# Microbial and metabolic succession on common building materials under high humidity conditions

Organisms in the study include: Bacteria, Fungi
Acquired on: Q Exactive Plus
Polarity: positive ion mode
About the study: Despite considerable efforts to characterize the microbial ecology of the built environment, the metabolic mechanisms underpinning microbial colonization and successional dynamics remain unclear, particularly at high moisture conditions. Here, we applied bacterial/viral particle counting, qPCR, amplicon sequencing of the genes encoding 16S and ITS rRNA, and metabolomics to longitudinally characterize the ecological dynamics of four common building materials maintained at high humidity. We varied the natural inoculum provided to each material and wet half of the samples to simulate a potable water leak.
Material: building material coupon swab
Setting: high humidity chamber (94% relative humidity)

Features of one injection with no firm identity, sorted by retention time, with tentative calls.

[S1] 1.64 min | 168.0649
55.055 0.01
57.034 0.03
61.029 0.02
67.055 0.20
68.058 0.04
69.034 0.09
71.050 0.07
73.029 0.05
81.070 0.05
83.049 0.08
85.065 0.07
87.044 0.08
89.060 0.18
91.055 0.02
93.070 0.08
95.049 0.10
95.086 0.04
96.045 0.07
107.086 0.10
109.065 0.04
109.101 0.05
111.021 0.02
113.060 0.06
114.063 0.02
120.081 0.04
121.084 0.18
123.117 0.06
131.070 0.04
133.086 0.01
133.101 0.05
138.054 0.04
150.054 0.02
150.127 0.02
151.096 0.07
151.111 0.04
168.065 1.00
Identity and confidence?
C8H10NO3+; most likely C8H9NO3 as [M+H]+. No structure assigned. (p = 0.73).
Peaks:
168.065 precursor
150.054 C8H8NO2+ (H2O lost)
138.054 C7H8NO2+ (CH2O lost)
113.060 C6H9O2+ (C2HNO lost)
109.065 C7H9O+ (CHNO2 lost)
96.045 C5H6NO+ (C3H4O2 lost)
95.049 C6H7O+ (C2H3NO2 lost)
93.070 C7H9+ (CHNO3 lost)
91.055 C7H7+ (CH3NO3 lost)
87.044 C4H7O2+ (C4H3NO lost)
85.065 C5H9O+ (C3HNO2 lost)
83.049 C5H7O+ (C3H3NO2 lost)
81.070 C6H9+ (C2HNO3 lost)
73.029 C3H5O2+ (C5H5NO lost)
71.050 C4H7O+ (C4H3NO2 lost)
69.034 C4H5O+ (C4H5NO2 lost)
67.055 C5H7+
61.029 C2H5O2+
57.034 C3H5O+
55.055 C4H7+
Ranked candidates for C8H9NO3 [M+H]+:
Pyridoxal, Cc1ncc(CO)c(C=O)c1O (0.08)
3-hydroxy-2-(1,3-oxazol-4-ylmethylidene)butanal, CC(O)C(C=O)=Cc1cocn1 (0.04)
other (0.88)

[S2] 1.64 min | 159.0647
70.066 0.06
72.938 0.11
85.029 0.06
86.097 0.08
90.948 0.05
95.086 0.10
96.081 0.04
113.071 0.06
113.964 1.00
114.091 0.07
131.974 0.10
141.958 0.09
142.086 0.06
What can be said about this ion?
Reads as inorganic or metal-containing ion. (p = 0.80)

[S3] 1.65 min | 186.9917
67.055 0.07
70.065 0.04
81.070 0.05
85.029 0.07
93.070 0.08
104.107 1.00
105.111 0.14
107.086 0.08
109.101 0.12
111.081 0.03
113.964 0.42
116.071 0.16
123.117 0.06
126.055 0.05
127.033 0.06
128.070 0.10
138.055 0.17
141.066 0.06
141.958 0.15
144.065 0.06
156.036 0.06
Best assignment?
Likely iron adduct ion: FeC5H9NO3+. A better scan would help confirm this. (p = 0.84)
